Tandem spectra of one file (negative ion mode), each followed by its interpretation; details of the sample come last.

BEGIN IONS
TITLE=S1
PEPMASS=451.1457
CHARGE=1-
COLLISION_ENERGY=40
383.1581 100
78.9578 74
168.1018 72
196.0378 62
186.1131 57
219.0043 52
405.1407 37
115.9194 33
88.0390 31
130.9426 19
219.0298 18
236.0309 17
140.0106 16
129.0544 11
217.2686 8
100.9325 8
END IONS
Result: Ion formula probably C19H23N4O9-. This ion alone may not settle the call. Confidence 0.55. RT 5.6 min.
Fragment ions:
129.0544: C6H9O3-
168.1018: C9H14NO2-
186.1131: C9H16NO3-
236.0309: C9H6N3O5-
405.1407: C18H21N4O7- loss of CH2O2

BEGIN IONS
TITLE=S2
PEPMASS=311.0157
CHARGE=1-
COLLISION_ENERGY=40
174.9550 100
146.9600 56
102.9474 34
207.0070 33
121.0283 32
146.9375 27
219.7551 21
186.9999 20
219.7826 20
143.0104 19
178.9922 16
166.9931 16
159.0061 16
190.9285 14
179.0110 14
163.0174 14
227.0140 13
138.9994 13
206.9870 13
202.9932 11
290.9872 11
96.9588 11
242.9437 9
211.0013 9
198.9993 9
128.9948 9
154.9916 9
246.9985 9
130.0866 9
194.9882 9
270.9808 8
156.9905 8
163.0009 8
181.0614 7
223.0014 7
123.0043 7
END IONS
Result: Ion formula probably C9H6F7O4-. This ion alone may not settle the call. Much of the strong signal is not assigned to this ion. The spectrum may be mixed. RT 5.6 min.

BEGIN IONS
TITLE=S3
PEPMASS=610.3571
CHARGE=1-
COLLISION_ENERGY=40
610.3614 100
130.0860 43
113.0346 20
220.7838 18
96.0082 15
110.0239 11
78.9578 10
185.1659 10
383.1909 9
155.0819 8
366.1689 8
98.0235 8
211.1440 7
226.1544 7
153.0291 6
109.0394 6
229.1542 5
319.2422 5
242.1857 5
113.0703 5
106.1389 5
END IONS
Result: Unassigned. RT 5.6 min.

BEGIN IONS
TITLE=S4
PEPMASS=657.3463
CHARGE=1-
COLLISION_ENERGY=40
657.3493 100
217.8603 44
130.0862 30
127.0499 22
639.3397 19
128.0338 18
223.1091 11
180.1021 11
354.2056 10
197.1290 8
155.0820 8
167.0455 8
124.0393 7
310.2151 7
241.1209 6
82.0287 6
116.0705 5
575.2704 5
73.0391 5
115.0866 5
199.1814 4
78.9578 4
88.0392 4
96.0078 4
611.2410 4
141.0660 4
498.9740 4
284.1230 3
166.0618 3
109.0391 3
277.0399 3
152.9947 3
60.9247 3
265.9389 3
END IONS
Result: Not annotated. RT 5.6 min.

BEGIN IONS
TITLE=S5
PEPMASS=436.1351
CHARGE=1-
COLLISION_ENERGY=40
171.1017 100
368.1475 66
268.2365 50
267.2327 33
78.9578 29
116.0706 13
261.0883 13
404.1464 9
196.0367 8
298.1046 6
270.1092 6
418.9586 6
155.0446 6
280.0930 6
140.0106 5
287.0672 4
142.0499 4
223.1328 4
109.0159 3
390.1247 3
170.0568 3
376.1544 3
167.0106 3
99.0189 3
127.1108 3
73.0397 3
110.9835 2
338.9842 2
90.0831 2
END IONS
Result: [M-H+HCOONa]- of C14H28NO8P; a weak lead is CCCCCCCC(=O)OC(COC=O)COP(=O)(O)OCCN or something close to it. This ion alone may not settle the call. Confidence 0.51. The spectrum may be mixed. RT 5.6 min.
Fragment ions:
78.9578: O3P-
116.0706: C5H10NO2-
142.0499: C6H8NO3-
171.1017: C9H15O3-
261.0883: C11H18O5P- loss of C4H10NNaO5
368.1475: C14H27NO8P- loss of CHNaO2

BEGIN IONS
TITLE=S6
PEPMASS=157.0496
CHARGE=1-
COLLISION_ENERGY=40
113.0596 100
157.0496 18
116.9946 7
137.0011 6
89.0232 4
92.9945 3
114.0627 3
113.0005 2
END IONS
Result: C7H9O4-; most likely C7H10O4 as [M-H]-. No structure assigned. Confidence 0.88. RT 5.6 min.
Fragment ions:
113.0596: C6H9O2- loss of CO2
157.0496: C7H9O4- (precursor)

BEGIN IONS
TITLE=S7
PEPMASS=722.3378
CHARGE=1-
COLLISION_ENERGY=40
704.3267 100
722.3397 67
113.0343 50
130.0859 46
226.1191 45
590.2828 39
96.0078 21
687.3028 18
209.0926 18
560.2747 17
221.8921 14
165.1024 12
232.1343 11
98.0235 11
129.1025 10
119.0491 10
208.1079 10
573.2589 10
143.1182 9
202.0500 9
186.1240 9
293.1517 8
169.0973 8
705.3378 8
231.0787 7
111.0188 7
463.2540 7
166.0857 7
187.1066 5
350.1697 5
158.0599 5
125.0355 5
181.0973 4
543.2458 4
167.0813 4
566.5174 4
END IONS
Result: Losses from the precursor: H2O to 704.3267. RT 5.6 min.

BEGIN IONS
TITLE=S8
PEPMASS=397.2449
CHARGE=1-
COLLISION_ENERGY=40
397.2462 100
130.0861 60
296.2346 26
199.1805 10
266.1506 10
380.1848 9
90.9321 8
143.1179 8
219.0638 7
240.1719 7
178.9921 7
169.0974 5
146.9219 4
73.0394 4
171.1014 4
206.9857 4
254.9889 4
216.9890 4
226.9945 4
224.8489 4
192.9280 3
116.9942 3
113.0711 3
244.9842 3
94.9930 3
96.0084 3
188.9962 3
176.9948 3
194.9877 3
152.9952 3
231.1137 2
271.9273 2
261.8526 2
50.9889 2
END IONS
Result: Ion formula probably C19H33N4O5-. Confidence 0.81. The spectrum may be mixed. RT 5.6 min.
Fragment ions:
73.0394: C2H5N2O-
96.0084: C4H2NO2-
113.0711: C5H9N2O-
116.9942: C2HN2O4-
130.0861: C6H12NO2-
143.1179: C7H15N2O-
169.0974: C8H13N2O2-
171.1014: C9H15O3-
199.1805: C11H23N2O- loss of C8H10N2O4
266.1506: C13H20N3O3- loss of C6H13NO2
397.2462: C19H33N4O5- (precursor)

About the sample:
Sample origin: Edwardsiella tarda
MS platform: Agilent 6470A
Sample metadata: strain: ATCC 15947; medium: M9 minimal medium; material: Bacterial cells; time: 5 h; treatment: control (no arginine); sample source: Wild-type
Study: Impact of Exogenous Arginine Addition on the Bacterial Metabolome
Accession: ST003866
